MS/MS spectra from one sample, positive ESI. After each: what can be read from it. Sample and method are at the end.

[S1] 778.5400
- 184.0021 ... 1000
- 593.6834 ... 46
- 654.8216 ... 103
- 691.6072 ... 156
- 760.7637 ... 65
Tentative composition C44H77NO8P+. This scan alone may not settle the call. RT = 46.9 min

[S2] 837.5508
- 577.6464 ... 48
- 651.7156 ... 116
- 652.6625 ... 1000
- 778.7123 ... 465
Tentative composition C43H82O13P+. This ion alone may not settle the call. Some main peaks are unassigned, so the spectrum may be mixed. RT = 47.6 min

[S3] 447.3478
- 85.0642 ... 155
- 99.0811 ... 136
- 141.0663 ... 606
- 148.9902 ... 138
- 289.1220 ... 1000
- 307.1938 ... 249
Fragments with one fitting formula: 141.0663 C6H9N2O2+, 99.0811 C6H11O+. No formula scored well. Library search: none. RT = 48.1 min

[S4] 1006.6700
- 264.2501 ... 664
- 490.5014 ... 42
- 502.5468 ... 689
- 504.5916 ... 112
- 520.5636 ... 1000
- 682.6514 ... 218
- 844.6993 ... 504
Ion formula C52H96NO17+; adduct and structure open. This scan alone may not settle the call. Some main peaks are unassigned, so the spectrum may be mixed. RT = 49.0 min

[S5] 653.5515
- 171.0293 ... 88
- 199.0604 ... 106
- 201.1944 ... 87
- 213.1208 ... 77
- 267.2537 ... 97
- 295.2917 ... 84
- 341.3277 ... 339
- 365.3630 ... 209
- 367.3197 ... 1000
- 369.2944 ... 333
Ion formula C43H73O4+; adduct and structure open. Class: Glycerolipids. This scan alone may not settle the call. RT = 49.5 min.
Assigned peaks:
m/z 367.3197 C23H43O3+

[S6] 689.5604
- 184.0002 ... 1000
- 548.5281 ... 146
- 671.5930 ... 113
Tentative composition C38H78N2O6P+. RT = 49.8 min.
Assigned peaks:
m/z 184.0002 C3H7NO6P+

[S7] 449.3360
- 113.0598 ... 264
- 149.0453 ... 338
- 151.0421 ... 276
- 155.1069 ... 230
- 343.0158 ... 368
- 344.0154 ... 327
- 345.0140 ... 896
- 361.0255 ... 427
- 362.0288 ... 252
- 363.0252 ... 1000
Fragments with one fitting formula: 155.1069 C9H15O2+. No formula scored well. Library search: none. RT = 49.9 min

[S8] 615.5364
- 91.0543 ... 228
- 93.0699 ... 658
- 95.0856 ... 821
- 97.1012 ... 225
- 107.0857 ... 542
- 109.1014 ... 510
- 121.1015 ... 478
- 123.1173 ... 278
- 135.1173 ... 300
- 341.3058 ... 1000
Tentative composition C40H71O4+. RT = 50.1 min.
Assigned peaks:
m/z 91.0543 C7H7+
m/z 93.0699 C7H9+
m/z 95.0856 C7H11+
m/z 97.1012 C7H13+
m/z 107.0857 C8H11+
m/z 109.1014 C8H13+
m/z 121.1015 C9H13+
m/z 123.1173 C9H15+
m/z 135.1173 C10H15+
m/z 341.3058 C21H41O3+

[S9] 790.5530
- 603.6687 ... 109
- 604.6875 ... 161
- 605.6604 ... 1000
Tentative composition C42H79NO10P+. What was isolated is the M+2 isotope of that ion. RT = 50.3 min

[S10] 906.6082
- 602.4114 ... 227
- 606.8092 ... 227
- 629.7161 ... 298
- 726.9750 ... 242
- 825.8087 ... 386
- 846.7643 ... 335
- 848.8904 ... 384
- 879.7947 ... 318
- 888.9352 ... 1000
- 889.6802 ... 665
Tentative composition C47H89NO13P+. This scan alone may not settle the call. Some main peaks are unassigned, so the spectrum may be mixed. RT = 50.5 min

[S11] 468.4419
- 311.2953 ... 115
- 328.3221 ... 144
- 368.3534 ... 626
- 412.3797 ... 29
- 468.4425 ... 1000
Tentatively CCCCCCCCCCCCCCCCCC(=O)OCCN1C(C)(C)CC(O)CC1(C)C or a related isomer (C29H57NO3, [M+H]+). RT = 50.8 min.
Assigned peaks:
m/z 311.2953 C20H39O2+ (loss of C9H19NO)
m/z 328.3221 C20H42NO2+ (loss of C9H16O)
m/z 368.3534 C23H46NO2+ (loss of C6H12O)
m/z 412.3797 C25H50NO3+ (loss of C4H8)
m/z 468.4425 C29H58NO3+ precursor
Structure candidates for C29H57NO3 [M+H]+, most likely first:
CCCCCCCCCCCCCCCCCC(=O)OCCN1C(C)(C)CC(O)CC1(C)C: 0.58
something else: 0.42

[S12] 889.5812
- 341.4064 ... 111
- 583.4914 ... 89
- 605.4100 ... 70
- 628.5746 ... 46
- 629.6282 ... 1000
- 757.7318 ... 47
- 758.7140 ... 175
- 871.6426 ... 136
Tentative composition C47H86O13P+. This ion alone may not settle the call. RT = 51.8 min

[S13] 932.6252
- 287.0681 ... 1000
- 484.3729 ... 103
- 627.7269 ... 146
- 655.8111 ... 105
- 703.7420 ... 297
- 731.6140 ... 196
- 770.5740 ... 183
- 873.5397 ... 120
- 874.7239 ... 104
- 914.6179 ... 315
Neutral losses: H2O to 914.6179, C6H10O5 to 770.5740. No formula scored well. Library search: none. RT = 51.9 min

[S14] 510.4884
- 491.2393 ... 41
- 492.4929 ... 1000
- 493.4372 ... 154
Tentative composition C32H64NO3+. This scan alone may not settle the call. Some main peaks are unassigned, so the spectrum may be mixed. RT = 52.3 min

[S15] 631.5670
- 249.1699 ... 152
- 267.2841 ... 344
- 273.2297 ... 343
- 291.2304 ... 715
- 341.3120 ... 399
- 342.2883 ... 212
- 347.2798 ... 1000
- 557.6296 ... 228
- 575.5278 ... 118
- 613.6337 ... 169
Tentative composition C41H75O4+. Some main peaks are unassigned, so the spectrum may be mixed. RT = 53.0 min

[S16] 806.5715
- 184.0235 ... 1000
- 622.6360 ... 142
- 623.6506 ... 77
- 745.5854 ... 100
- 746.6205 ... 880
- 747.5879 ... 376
Tentative composition C46H81NO8P+. This scan alone may not settle the call. Some main peaks are unassigned, so the spectrum may be mixed. RT = 54.2 min

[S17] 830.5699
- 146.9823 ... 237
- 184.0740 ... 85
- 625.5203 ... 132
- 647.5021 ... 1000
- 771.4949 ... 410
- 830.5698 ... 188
C46H82NNaO8P+; most likely C46H82NO8P as [M+Na]+. No structure assigned. Class: Glycerophospholipids. RT = 54.5 min.
Assigned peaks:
m/z 146.9823 C2H5NaO4P+
m/z 771.4949 C43H73NaO8P+ (loss of C3H9N)
m/z 830.5698 C46H82NNaO8P+ precursor

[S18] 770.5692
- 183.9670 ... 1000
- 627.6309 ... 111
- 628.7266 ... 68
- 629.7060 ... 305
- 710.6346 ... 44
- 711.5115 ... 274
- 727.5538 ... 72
Tentative composition C43H81NO8P+. Some main peaks are unassigned, so the spectrum may be mixed. RT = 54.5 min

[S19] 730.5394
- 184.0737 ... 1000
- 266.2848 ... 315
C40H77NO8P+; most likely C40H76NO8P as [M+H]+. No structure assigned. Class: Glycerophospholipids. RT = 54.9 min.
Assigned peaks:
m/z 184.0737 C5H15NO4P+
m/z 266.2848 C18H36N+

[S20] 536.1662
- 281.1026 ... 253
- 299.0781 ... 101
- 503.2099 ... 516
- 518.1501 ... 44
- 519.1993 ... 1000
Likely siloxane background ion. This scan alone may not settle the call. RT = 55.2 min

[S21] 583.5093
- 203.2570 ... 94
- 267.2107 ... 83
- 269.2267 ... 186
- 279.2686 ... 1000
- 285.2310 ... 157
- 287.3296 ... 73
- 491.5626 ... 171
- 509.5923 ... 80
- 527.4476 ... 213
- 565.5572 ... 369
Tentative composition C39H67O3+. RT = 55.7 min.
Assigned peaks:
m/z 267.2107 C20H27+
m/z 269.2267 C20H29+
m/z 279.2686 C19H35O+
m/z 527.4476 C35H59O3+ (loss of C4H8)

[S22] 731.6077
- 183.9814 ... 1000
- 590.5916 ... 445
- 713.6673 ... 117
Tentative composition C41H84N2O6P+. Some main peaks are unassigned, so the spectrum may be mixed. RT = 55.9 min

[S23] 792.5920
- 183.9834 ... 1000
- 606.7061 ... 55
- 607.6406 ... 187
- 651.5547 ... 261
Tentative composition C46H83NO7P+. Some main peaks are unassigned, so the spectrum may be mixed. RT = 56.2 min

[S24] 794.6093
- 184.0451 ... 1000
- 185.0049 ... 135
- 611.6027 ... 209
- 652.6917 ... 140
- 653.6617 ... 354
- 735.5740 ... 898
Ion formula C46H85NO7P+; adduct and structure open. This scan alone may not settle the call. RT = 56.4 min

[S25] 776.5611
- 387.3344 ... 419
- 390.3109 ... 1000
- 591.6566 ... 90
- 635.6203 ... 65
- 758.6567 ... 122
Ion formula C45H79NO7P+; adduct and structure open. This scan alone may not settle the call. RT = 56.5 min

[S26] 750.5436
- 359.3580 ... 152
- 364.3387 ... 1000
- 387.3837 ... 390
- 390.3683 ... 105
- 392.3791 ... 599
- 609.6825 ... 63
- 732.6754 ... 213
Tentative composition C43H77NO7P+. This scan alone may not settle the call. Some main peaks are unassigned, so the spectrum may be mixed. RT = 57.1 min

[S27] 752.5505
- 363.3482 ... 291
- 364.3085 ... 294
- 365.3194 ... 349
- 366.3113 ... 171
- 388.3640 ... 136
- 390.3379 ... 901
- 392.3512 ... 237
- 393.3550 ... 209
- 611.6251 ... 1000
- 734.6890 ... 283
Tentative composition C43H77NO7P+. What was isolated is the M+2 isotope of that ion. RT = 57.2 min

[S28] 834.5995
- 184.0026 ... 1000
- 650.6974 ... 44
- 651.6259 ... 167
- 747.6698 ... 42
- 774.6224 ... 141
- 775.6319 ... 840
Tentative composition C48H85NO8P+. This scan alone may not settle the call. RT = 57.8 min

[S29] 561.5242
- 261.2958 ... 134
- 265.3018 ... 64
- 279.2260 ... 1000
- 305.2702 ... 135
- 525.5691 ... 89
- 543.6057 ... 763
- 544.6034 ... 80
Tentative composition C37H69O3+. This scan alone may not settle the call. Some main peaks are unassigned, so the spectrum may be mixed. RT = 58.4 min

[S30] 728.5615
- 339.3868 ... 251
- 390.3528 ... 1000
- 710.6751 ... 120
Ion formula C41H79NO7P+; adduct and structure open. This scan alone may not settle the call. RT = 58.5 min

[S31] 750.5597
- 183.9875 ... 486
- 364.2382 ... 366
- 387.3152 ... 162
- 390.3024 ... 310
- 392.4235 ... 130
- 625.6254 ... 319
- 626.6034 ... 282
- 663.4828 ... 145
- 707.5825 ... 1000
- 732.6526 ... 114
Tentative formulas, best first: C40H82NO7P2+ 0.09. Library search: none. RT = 58.6 min

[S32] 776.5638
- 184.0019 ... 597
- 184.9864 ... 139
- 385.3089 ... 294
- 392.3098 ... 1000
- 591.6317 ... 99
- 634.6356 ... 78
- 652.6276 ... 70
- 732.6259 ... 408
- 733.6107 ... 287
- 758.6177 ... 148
Tentative composition C45H79NO7P+. This scan alone may not settle the call. RT = 59.1 min

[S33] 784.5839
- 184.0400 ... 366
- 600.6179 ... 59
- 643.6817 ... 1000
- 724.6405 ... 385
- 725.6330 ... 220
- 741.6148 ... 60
Tentative composition C44H83NO8P+. This scan alone may not settle the call. Some main peaks are unassigned, so the spectrum may be mixed. RT = 59.9 min

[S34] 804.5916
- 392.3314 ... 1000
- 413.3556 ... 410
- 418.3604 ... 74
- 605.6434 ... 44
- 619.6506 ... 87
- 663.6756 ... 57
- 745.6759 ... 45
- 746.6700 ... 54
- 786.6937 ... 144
Ion formula C47H83NO7P+; adduct and structure open. This scan alone may not settle the call. RT = 60.2 min

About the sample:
Sample origin: Homo sapiens
Acquired on: LTQ Orbitrap Velos
Treatment: icMERS-CoV infection
Method: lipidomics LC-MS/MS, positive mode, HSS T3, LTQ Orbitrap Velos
Material: primary lung fibroblasts
Time: 48 h
Study: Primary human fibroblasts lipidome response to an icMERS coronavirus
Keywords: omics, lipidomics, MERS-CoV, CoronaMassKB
